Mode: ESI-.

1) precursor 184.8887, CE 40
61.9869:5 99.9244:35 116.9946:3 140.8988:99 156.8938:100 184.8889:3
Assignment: Reads as inorganic or metal-containing ion. Confidence 0.80. RT 55 s.

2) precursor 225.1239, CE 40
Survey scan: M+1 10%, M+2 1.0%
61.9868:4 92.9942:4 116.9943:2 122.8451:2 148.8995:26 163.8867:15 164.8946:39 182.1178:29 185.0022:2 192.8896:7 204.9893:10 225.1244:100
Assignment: Tentative composition C11H17N2O3-. This spectrum alone may not be enough to confirm it. RT 56 s.

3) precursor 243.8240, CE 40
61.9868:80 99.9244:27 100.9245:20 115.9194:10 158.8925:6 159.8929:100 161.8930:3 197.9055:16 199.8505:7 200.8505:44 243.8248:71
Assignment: Reads as inorganic or metal-containing ion. Confidence 0.80. The spectrum may be mixed. RT 56 s.

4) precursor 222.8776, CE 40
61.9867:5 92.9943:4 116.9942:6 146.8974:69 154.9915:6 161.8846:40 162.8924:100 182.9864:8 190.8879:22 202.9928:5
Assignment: Reads as inorganic or metal-containing ion. Confidence 0.80. RT 56 s.

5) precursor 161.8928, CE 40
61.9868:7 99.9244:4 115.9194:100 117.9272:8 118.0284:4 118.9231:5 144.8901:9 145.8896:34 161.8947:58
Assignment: Reads as inorganic or metal-containing ion. Confidence 0.80. The spectrum may be mixed. RT 56 s.

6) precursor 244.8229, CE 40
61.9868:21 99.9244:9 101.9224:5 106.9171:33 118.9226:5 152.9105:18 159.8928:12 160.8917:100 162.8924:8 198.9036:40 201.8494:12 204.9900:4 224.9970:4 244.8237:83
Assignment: Reads as inorganic or metal-containing ion. Confidence 0.80. The spectrum may be mixed. RT 57 s.

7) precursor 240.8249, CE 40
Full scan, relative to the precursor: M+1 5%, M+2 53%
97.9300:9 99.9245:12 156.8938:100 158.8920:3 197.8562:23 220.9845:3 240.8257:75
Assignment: Reads as inorganic or metal-containing ion. Confidence 0.80. RT 57 s.

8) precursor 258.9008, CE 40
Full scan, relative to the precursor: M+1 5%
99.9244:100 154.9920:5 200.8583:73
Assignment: Reads as inorganic or metal-containing ion. Confidence 0.80. RT 57 s.

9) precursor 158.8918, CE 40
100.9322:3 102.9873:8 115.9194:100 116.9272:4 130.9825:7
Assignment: Reads as inorganic or metal-containing ion. Confidence 0.80. The spectrum may be mixed. RT 58 s.

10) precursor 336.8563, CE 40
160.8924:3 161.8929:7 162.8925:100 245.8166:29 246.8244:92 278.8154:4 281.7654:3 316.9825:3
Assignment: Reads as inorganic or metal-containing ion. Confidence 0.80. RT 58 s.

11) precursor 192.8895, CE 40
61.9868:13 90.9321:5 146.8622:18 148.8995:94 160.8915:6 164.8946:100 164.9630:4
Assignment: Reads as inorganic or metal-containing ion. Confidence 0.80. RT 58 s.

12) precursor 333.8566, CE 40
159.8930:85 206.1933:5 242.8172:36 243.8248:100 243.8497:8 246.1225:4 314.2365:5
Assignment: Reads as inorganic or metal-containing ion. Confidence 0.80. RT 59 s.

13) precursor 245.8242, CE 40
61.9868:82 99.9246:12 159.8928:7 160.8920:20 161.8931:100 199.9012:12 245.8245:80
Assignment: Reads as inorganic or metal-containing ion. Confidence 0.80. RT 59 s.

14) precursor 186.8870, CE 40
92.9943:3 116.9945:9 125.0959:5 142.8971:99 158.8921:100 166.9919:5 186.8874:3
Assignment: Reads as inorganic or metal-containing ion. Confidence 0.80. RT 60 s.

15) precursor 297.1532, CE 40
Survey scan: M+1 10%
59.0123:20 63.0403:2 144.0605:2 183.0115:48[C8H7O3S-] 184.0198:2 197.0269:5[C9H9O3S-] 228.9873:2 256.9841:4 276.9906:2 297.1530:100[precursor]
Assignment: Ion C16H25O3S-, likely [M-H]- of C16H26O3S; structure open. Class: Benzene and substituted derivatives. This scan alone may not settle the call. Confidence 0.93. RT 61 s.
Chance of each structure for C16H26O3S [M-H]-: 4-decan-3-ylbenzenesulfonic acid, CCCCCCCC(CC)c1ccc(S(=O)(=O)O)cc1 0.17 | 4-decan-2-ylbenzenesulfonic acid, CCCCCCCCC(C)c1ccc(S(=O)(=O)O)cc1 0.06 | 4-decylbenzenesulfonic acid, CCCCCCCCCCc1ccc(S(=O)(=O)O)cc1 0.04 | 4-decan-5-ylbenzenesulfonic acid, CCCCCC(CCCC)c1ccc(S(=O)(=O)O)cc1 0.04 | C10-LAS, CCCCCCC(CCC)c1ccc(S(=O)(=O)O)cc1 0.03 | other 0.66

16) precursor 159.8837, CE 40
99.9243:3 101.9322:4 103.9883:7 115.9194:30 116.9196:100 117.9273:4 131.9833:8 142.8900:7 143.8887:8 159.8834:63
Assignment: Reads as inorganic or metal-containing ion. Confidence 0.80. The spectrum may be mixed. RT 62 s.

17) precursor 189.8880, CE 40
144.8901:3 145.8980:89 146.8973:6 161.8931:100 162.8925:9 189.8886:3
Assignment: Reads as inorganic or metal-containing ion. Confidence 0.80. RT 63 s.

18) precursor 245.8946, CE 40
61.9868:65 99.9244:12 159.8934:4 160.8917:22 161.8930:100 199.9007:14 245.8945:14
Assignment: Reads as inorganic or metal-containing ion. Confidence 0.80. The spectrum may be mixed. RT 65 s.

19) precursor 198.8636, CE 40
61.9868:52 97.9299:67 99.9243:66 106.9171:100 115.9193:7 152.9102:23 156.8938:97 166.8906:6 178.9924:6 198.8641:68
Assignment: Reads as inorganic or metal-containing ion. Confidence 0.80. The spectrum may be mixed. RT 65 s.

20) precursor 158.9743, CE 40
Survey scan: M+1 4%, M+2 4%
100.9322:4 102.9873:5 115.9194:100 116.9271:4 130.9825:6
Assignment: Reads as inorganic or metal-containing ion. Confidence 0.80. RT 66 s.

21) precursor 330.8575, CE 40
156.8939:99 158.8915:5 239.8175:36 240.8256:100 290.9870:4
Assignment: Reads as inorganic or metal-containing ion. Confidence 0.80. RT 67 s.

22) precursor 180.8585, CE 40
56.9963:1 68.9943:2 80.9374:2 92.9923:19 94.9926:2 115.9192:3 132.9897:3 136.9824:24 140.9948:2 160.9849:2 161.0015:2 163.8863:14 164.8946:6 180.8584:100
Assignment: Reads as inorganic or metal-containing ion. This scan alone may not settle the call. Confidence 0.78. The spectrum may be mixed. RT 67 s.

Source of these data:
Organism or sample type: Mus musculus
Acquired on: Thermo Q Exactive Plus Orbitrap
Study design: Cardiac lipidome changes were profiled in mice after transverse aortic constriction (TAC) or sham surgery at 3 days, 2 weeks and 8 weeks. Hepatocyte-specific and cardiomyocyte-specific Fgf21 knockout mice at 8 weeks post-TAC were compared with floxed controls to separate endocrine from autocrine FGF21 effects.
Method: negative ion mode, reversed phase C18
Material: heart
Time: 8 weeks post-surgery
Genotype: Fgf21 floxed control (wild type)
Treatment: transverse aortic constriction
Data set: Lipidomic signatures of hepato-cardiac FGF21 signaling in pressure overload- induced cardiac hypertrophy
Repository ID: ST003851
